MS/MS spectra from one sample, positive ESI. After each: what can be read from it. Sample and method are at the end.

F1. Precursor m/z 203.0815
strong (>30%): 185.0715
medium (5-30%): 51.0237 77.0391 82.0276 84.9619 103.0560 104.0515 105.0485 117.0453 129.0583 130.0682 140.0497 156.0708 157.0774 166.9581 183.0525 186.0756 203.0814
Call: Neutral losses: H2O to 185.0715. [M+H]+ of C11H10N2O2, probably Vasicinone, O=c1c2ccccc2nc2n1CCC2O. A better scan would help confirm this. Observed at 12.6 min.
Ranked candidates for C11H10N2O2 [M+H]+: Vasicinone, O=c1c2ccccc2nc2n1CCC2O: 0.83 | not listed: 0.17

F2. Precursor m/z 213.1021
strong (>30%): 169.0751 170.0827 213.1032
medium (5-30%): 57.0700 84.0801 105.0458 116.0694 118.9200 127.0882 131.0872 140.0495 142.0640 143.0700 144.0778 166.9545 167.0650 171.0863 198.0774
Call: Assigned ions: 169.0751 C11H9N2+, 140.0495 C10H6N+. [M+H]+ of C13H12N2O; a weak lead is Harmine, COc1ccc2c(c1)[nH]c1c(C)nccc12 or something close to it. Observed at 12.6 min.

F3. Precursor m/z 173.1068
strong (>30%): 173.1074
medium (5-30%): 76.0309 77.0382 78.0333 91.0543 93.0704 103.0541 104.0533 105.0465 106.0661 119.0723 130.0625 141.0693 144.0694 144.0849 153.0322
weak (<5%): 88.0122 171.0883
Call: Best ion formula, uncertain: C11H13N2+. A better scan would help confirm this. Observed at 12.6 min.

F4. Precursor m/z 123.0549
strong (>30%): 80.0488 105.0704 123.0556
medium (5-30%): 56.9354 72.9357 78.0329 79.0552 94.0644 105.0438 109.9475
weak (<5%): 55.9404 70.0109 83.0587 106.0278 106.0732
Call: Neutral losses: H2O to 105.0438, HNCO to 80.0488, CH3NO to 78.0329. [M+H]+ of C6H6N2O, probably Nicotinamide, NC(=O)c1cccnc1. A better scan would help confirm this. Observed at 12.5 min.
Ranked candidates for C6H6N2O [M+H]+: Nicotinamide, NC(=O)c1cccnc1: 0.82 | not listed: 0.18

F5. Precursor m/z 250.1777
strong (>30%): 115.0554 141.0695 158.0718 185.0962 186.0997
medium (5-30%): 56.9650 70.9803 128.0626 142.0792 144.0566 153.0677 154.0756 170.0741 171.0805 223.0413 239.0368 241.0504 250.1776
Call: Ion formula C13H25NNaO2+; adduct and structure open. Another ion of the same compound would help confirm this. Some main peaks are unassigned, so the spectrum may be mixed. Observed at 12.6 min.

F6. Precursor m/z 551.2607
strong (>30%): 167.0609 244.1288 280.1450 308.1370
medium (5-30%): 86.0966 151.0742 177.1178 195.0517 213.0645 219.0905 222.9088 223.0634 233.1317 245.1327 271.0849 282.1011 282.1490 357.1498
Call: C28H35N6O6+; most likely C28H34N6O6 as [M+H]+. No structure assigned. A better scan would help confirm this. Observed at 12.7 min.

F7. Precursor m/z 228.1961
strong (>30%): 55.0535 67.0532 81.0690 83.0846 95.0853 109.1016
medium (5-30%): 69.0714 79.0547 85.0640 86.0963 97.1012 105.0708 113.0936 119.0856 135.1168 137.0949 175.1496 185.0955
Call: Ion formula C13H26NO2+; adduct and structure open. A better scan would help confirm this. Observed at 12.6 min.

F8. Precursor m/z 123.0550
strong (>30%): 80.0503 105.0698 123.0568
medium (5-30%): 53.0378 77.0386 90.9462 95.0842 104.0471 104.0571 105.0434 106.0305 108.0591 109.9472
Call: Neutral losses: H2O to 105.0434, HNCO to 80.0503. Peaks explained: 80.0503 C5H6N+, 53.0378 C4H5+. Best ion formula, uncertain: C6H7N2O+. Observed at 12.8 min.

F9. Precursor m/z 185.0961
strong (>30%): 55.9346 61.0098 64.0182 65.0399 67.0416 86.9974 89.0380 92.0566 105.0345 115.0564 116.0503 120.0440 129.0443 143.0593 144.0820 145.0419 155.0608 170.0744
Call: Ion formula C13H13O+; adduct and structure open. A better scan would help confirm this. Some main peaks are unassigned, so the spectrum may be mixed. Observed at 12.8 min.

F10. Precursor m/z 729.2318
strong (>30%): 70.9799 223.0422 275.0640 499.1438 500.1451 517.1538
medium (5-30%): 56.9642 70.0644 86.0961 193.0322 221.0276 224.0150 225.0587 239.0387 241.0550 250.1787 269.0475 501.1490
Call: Fragments with one fitting formula: 86.0961 C5H12N+. No formula scored well. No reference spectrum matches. Observed at 12.6 min.

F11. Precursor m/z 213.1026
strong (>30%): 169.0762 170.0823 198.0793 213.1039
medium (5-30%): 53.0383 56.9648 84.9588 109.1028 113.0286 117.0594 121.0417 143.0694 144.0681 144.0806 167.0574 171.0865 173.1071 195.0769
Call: Fragments with one fitting formula: 173.1071 C11H13N2+, 144.0806 C10H10N+, 53.0383 C4H5+. No formula scored well. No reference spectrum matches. Observed at 12.8 min.

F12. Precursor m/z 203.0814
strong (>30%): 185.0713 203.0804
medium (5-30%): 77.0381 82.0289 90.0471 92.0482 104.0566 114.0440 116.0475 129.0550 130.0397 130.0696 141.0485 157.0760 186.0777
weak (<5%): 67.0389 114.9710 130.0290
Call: Neutral losses: H2O to 185.0713, CH2O2 to 157.0760. [M+H]+ of C11H10N2O2, probably Vasicinone, O=c1c2ccccc2nc2n1CCC2O. A better scan would help confirm this. Observed at 12.7 min.
Ranked candidates for C11H10N2O2 [M+H]+: Vasicinone, O=c1c2ccccc2nc2n1CCC2O: 0.82 | not listed: 0.18

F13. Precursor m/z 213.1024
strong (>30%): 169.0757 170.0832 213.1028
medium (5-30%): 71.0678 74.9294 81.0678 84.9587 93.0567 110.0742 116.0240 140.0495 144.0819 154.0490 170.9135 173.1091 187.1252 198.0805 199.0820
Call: Peaks explained: 169.0757 C11H9N2+, 140.0495 C10H6N+. C13H13N2O+; most likely C13H12N2O as [M+H]+. No structure assigned. Observed at 12.9 min.

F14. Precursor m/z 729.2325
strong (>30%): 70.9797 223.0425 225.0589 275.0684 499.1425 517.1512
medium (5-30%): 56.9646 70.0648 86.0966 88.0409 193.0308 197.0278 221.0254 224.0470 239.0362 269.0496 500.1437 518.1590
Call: Fragments with one fitting formula: 86.0966 C5H12N+, 70.0648 C4H8N+. Often a marker: 70.0648 (proline immonium); isomers are possible. No formula scored well. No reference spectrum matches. Observed at 12.6 min.

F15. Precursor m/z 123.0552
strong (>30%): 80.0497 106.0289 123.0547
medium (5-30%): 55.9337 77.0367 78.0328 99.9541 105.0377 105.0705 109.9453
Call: Neutral losses: NH3 to 106.0289, HNCO to 80.0497, CH3NO to 78.0328. Ion formula C6H7N2O+; adduct and structure open. A better scan would help confirm this. Observed at 12.8 min.

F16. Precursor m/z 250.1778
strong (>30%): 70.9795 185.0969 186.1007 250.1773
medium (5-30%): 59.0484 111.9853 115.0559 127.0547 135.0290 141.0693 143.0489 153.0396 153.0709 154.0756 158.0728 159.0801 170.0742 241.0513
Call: Ion formula C13H25NNaO2+; adduct and structure open. Another ion of the same compound would help confirm this. Some main peaks are unassigned, so the spectrum may be mixed. Observed at 12.6 min.

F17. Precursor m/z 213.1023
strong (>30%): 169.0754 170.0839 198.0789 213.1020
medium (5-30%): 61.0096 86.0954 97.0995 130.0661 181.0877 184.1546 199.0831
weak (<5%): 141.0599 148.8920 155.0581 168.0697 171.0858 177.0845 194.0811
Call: C13H13N2O+; most likely C13H12N2O as [M+H]+. No structure assigned. A better scan would help confirm this. Observed at 12.9 min.
Ranked candidates for C13H12N2O [M+H]+: Harmine, COc1ccc2c(c1)[nH]c1c(C)nccc12: 0.26 | 6-Methoxyharman, COc1ccc2[nH]c3c(C)nccc3c2c1: 0.08 | 7-methoxy-1-methyl-2H-pyrido[3,4-b]indole, COc1ccc2c3cc[nH]c(C)c-3nc2c1: 0.03 | not listed: 0.63

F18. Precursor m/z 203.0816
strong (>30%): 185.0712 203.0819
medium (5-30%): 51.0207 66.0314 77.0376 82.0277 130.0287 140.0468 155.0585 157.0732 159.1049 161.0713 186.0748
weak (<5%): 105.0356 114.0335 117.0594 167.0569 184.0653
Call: Neutral losses: H2O to 185.0712. [M+H]+ of C11H10N2O2, probably Vasicinone, O=c1c2ccccc2nc2n1CCC2O. A better scan would help confirm this. Observed at 12.6 min.
Ranked candidates for C11H10N2O2 [M+H]+: Vasicinone, O=c1c2ccccc2nc2n1CCC2O: 0.83 | not listed: 0.17

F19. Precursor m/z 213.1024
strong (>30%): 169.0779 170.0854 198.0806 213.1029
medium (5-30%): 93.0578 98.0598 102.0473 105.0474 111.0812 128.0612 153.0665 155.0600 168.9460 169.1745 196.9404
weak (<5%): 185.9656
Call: Ion formula C13H13N2O+; adduct and structure open. A better scan would help confirm this. Observed at 12.9 min.

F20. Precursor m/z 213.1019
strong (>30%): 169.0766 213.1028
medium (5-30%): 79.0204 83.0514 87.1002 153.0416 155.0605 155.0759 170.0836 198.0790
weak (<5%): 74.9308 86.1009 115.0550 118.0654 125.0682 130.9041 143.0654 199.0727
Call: Fragments: 169.0766 C11H9N2+, 155.0605 C10H7N2+. [M+H]+ of C13H12N2O; a weak lead is Harmine, COc1ccc2c(c1)[nH]c1c(C)nccc12 or something close to it. Observed at 12.8 min.
Ranked candidates for C13H12N2O [M+H]+: Harmine, COc1ccc2c(c1)[nH]c1c(C)nccc12: 0.29 | 6-Methoxyharman, COc1ccc2[nH]c3c(C)nccc3c2c1: 0.14 | 7-methoxy-1-methyl-5H-pyrido[4,3-b]indole, COc1ccc2c(c1)[nH]c1ccnc(C)c12: 0.03 | not listed: 0.54

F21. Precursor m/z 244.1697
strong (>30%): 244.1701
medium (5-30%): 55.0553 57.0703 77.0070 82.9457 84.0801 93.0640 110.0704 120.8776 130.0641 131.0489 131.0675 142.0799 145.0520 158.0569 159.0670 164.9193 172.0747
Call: Fragment formulas: 131.0489 C9H7O+, 84.0801 C5H10N+, 57.0703 C4H9+. C16H22NO+; most likely C16H21NO as [M+H]+. No structure assigned. Observed at 12.9 min.

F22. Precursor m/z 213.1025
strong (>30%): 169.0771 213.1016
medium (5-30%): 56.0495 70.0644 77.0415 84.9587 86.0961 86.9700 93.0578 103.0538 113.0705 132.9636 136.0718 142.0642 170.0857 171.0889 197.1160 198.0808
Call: Fragments: 142.0642 C10H8N+, 113.0705 C5H9N2O+, 103.0538 C8H7+, 70.0644 C4H8N+, 56.0495 C3H6N+. C13H13N2O+; most likely C13H12N2O as [M+H]+. No structure assigned. Observed at 12.9 min.

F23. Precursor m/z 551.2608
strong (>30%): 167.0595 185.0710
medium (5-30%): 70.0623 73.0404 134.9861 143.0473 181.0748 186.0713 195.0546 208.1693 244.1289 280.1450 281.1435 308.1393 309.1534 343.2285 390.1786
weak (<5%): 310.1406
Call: Assigned ions: 308.1393 C18H18N3O2+, 280.1450 C17H18N3O+, 185.0710 C11H9N2O+, 167.0595 C11H7N2+. C28H35N6O6+; most likely C28H34N6O6 as [M+H]+. No structure assigned. Observed at 12.7 min.

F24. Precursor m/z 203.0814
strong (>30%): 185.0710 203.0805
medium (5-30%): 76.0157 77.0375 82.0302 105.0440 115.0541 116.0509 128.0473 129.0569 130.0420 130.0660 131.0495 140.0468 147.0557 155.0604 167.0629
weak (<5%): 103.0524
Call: Neutral losses: H2O to 185.0710. [M+H]+ of C11H10N2O2, probably Vasicinone, O=c1c2ccccc2nc2n1CCC2O. A better scan would help confirm this. Observed at 12.8 min.
Ranked candidates for C11H10N2O2 [M+H]+: Vasicinone, O=c1c2ccccc2nc2n1CCC2O: 0.83 | not listed: 0.17

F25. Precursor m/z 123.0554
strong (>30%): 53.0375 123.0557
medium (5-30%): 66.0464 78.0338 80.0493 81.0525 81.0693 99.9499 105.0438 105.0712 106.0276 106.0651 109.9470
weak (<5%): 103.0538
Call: Neutral losses: H2O to 105.0438, HNCO to 80.0493, CH3NO to 78.0338. Main product ions: 105.0438 C6H5N2+, 80.0493 C5H6N+, 78.0338 C5H4N+. Ion formula C6H7N2O+; adduct and structure open. Observed at 13.0 min.

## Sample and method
Source: Pseudomonas aeruginosa
Instrument: timsTOF Pro
Study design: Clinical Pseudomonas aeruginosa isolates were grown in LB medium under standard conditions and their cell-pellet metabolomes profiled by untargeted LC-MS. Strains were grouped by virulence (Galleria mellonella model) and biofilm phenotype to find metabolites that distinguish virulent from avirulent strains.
Sample metadata: time: grown to OD600 about 2; method: reversed-phase C18 LC-MS, ESI positive, timsTOF Pro; strain: isolate MHH17546; extract: methanol; medium: LB medium; material: bacterial cell pellet
Dataset: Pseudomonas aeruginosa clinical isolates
Tags: Pseudomonas aeruginosa
